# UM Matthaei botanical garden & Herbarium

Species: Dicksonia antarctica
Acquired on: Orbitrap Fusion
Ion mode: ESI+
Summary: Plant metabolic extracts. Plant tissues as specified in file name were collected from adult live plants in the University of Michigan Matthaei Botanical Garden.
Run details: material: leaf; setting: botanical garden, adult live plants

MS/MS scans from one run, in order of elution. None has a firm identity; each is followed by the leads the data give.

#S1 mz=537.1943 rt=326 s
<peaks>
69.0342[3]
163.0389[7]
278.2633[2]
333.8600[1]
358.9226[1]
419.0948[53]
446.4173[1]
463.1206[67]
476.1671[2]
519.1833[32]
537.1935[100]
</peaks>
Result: Precursor loses H2O to 519.1833. Ranked ion formulas (unconfirmed): C24H34NaO12+ (85% of fragment height); C19H38O15P+ (85% of fragment height). If right, neutral C24H34O12, [M+Na]+. Assuming C24H34NaO12+: main product ions: 519.1833 C24H32NaO11+, 463.1206 C20H24NaO11+, 419.0948 C18H20NaO10+.

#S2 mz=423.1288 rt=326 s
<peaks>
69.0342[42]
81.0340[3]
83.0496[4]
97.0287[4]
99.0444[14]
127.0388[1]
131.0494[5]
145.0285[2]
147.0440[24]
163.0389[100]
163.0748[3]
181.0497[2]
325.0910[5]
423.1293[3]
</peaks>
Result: Main product ions: 147.0440 C9H7O2+, 69.0342 C4H5O+. [M+H-H2O]+ of C20H24O11; a weak lead is C=C(CCO)C(=O)OCC1OC(OC(=O)C=Cc2ccc(O)c(O)c2)C(O)C(O)C1O or something close to it. Confidence 0.51.
Possible structures for C20H24O11 [M+H-H2O]+ (probability): C=C(CCO)C(=O)OCC1OC(OC(=O)C=Cc2ccc(O)c(O)c2)C(O)C(O)C1O 0.41 | other 0.59

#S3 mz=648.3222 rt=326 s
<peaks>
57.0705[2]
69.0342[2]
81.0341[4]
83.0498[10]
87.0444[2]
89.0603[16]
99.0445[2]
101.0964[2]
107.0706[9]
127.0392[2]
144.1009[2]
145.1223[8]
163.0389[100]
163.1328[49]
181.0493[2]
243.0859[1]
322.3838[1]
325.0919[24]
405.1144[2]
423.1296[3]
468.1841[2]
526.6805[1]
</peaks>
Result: Small ions: 163.1328 C8H19O3+, 107.0706 C4H11O3+, 89.0603 C4H9O2+, 83.0498 C5H7O+. Often a marker: 89.0603 (polyethylene glycol unit); isomers are possible.

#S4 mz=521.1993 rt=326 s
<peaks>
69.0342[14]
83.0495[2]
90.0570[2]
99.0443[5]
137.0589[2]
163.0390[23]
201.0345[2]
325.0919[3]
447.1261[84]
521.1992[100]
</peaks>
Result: Peaks explained: 447.1261 C20H24NaO10+, 99.0443 C5H7O2+, 69.0342 C4H5O+. Likely formula C24H34O11 ([M+Na]+, ion C24H34NaO11+). Confidence 0.82.

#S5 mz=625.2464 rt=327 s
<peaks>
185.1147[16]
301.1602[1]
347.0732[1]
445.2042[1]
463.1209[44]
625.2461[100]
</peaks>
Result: Likely formula C28H42O14 ([M+Na]+, ion C28H42NaO14+). This scan alone may not settle the call. Confidence 0.90.

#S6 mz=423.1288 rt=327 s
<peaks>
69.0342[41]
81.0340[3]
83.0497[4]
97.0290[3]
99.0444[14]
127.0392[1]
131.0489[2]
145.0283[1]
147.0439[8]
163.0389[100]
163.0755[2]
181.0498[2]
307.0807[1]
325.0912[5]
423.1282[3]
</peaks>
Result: Fragments: 147.0439 C9H7O2+, 99.0444 C5H7O2+, 69.0342 C4H5O+. [M+H-H2O]+ of C20H24O11; a weak lead is C=C(CCO)C(=O)OCC1OC(OC(=O)C=Cc2ccc(O)c(O)c2)C(O)C(O)C1O or something close to it. Confidence 0.51.
Possible structures for C20H24O11 [M+H-H2O]+ (probability): C=C(CCO)C(=O)OCC1OC(OC(=O)C=Cc2ccc(O)c(O)c2)C(O)C(O)C1O 0.41 | other 0.59

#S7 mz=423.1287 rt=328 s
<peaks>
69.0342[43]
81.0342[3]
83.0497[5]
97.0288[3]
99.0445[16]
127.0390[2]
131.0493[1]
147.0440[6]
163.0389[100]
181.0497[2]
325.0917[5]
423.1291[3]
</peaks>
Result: [M+H-H2O]+ of C20H24O11; a weak lead is C=C(CCO)C(=O)OCC1OC(OC(=O)C=Cc2ccc(O)c(O)c2)C(O)C(O)C1O or something close to it. Confidence 0.51.
Possible structures for C20H24O11 [M+H-H2O]+ (probability): C=C(CCO)C(=O)OCC1OC(OC(=O)C=Cc2ccc(O)c(O)c2)C(O)C(O)C1O 0.41 | other 0.59

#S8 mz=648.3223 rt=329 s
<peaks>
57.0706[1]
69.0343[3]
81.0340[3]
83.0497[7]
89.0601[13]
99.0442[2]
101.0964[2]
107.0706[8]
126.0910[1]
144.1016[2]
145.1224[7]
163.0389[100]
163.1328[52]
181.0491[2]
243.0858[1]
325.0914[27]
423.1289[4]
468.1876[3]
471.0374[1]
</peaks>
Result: Ranked ion formulas (unconfirmed): C30H50NO14+ (91% of fragment height). If right, neutral C30H46O14, [M+NH4]+. Assuming C30H50NO14+: fragments: 325.0914 C15H17O8+, 163.1328 C8H19O3+, 145.1224 C8H17O2+, 107.0706 C4H11O3+, 89.0601 C4H9O2+, 83.0497 C5H7O+.

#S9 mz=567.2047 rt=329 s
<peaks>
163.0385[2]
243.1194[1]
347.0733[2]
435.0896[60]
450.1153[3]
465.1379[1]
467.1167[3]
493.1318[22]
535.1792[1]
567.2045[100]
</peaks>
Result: Ranked ion formulas (unconfirmed): C25H36NaO13+ (100% of fragment height); C22H35N2O15+ (100% of fragment height).

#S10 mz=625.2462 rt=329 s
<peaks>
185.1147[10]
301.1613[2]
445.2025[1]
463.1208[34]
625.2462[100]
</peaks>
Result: Likely formula C28H42O14 ([M+Na]+, ion C28H42NaO14+). This scan alone may not settle the call. Confidence 0.90.

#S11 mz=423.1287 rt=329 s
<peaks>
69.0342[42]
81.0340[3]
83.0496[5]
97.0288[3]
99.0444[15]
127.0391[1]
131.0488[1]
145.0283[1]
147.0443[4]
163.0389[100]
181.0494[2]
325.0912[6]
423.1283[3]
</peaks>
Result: Main product ions: 325.0912 C15H17O8+, 99.0444 C5H7O2+, 69.0342 C4H5O+. [M+H-H2O]+ of C20H24O11; a weak lead is C=C(CCO)C(=O)OCC1OC(OC(=O)C=Cc2ccc(O)c(O)c2)C(O)C(O)C1O or something close to it. Confidence 0.51.
Possible structures for C20H24O11 [M+H-H2O]+ (probability): C=C(CCO)C(=O)OCC1OC(OC(=O)C=Cc2ccc(O)c(O)c2)C(O)C(O)C1O 0.41 | other 0.59

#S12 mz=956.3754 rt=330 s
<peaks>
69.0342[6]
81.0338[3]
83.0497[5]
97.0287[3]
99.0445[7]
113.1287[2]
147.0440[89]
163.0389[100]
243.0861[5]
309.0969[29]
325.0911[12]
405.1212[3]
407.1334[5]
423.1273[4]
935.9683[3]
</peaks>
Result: Small ions: 99.0445 C5H7O2+, 69.0342 C4H5O+.

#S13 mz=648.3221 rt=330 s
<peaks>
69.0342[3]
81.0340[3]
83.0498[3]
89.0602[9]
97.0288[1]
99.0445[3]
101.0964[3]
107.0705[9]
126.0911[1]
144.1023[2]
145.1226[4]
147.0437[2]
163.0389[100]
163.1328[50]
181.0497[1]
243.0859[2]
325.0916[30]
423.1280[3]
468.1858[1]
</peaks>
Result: Ranked ion formulas (unconfirmed): C30H50NO14+ (97% of fragment height). If right, neutral C30H46O14, [M+NH4]+. Assuming C30H50NO14+: fragment formulas: 325.0916 C15H17O8+, 163.1328 C8H19O3+, 89.0602 C4H9O2+.

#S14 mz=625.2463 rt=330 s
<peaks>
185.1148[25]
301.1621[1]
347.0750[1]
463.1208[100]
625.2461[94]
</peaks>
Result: Likely formula C28H42O14 ([M+Na]+, ion C28H42NaO14+). This scan alone may not settle the call. Confidence 0.91.

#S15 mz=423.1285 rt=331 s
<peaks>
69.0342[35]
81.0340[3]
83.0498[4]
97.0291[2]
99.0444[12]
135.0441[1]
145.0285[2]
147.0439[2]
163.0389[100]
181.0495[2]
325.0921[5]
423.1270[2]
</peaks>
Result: Peaks explained: 99.0444 C5H7O2+, 69.0342 C4H5O+. [M+H-H2O]+ of C20H24O11; a weak lead is C=C(CCO)C(=O)OCC1OC(OC(=O)C=Cc2ccc(O)c(O)c2)C(O)C(O)C1O or something close to it. Confidence 0.51.
Possible structures for C20H24O11 [M+H-H2O]+ (probability): C=C(CCO)C(=O)OCC1OC(OC(=O)C=Cc2ccc(O)c(O)c2)C(O)C(O)C1O 0.41 | other 0.59

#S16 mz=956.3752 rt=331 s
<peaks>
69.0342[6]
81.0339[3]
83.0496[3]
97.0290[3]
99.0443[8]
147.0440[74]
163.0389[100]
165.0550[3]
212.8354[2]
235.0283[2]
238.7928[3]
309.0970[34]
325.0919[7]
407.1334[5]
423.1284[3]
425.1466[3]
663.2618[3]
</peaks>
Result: Small ions: 99.0443 C5H7O2+, 69.0342 C4H5O+.

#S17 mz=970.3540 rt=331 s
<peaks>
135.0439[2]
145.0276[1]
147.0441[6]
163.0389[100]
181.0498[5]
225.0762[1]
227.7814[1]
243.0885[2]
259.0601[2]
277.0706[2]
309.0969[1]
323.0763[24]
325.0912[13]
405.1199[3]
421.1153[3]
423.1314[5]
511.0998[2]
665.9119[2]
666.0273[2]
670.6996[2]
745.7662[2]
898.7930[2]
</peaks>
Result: Best ion formula, uncertain: C52H57KN3O13+. This ion alone may not settle the call. Confidence 0.57.

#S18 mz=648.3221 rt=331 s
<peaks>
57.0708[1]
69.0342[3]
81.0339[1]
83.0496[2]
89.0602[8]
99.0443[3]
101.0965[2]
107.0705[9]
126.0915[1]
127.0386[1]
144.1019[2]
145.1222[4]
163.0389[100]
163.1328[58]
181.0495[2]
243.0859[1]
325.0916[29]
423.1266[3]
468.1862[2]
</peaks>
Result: Ranked ion formulas (unconfirmed): C30H50NO14+ (95% of fragment height). If right, neutral C30H46O14, [M+NH4]+. Assuming C30H50NO14+: main product ions: 325.0916 C15H17O8+, 163.1328 C8H19O3+.

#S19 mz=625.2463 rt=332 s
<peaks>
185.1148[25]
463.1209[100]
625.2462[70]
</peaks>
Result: Likely formula C28H42O14 ([M+Na]+, ion C28H42NaO14+). This scan alone may not settle the call. Confidence 0.92.

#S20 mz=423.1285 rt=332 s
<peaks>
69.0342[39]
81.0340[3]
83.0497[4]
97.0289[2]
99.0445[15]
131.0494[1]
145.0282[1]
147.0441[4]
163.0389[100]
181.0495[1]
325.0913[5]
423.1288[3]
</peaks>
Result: Assigned ions: 99.0445 C5H7O2+, 69.0342 C4H5O+. [M+H-H2O]+ of C20H24O11; a weak lead is C=C(CCO)C(=O)OCC1OC(OC(=O)C=Cc2ccc(O)c(O)c2)C(O)C(O)C1O or something close to it. Confidence 0.51.
Possible structures for C20H24O11 [M+H-H2O]+ (probability): C=C(CCO)C(=O)OCC1OC(OC(=O)C=Cc2ccc(O)c(O)c2)C(O)C(O)C1O 0.41 | other 0.59

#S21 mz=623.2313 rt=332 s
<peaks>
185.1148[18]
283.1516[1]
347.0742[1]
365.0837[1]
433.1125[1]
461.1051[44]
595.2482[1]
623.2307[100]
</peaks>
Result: Main product ions: 461.1051 C20H22NaO11+, 185.1148 C8H18NaO3+. Best ion formula, uncertain: C28H40NaO14+. Confidence 0.57.

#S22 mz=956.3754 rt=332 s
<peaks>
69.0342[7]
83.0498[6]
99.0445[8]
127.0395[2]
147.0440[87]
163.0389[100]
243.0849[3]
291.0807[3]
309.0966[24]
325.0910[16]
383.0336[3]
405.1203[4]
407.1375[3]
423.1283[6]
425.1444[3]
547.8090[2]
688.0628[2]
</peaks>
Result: Small ions: 99.0445 C5H7O2+, 83.0498 C5H7O+, 69.0342 C4H5O+.
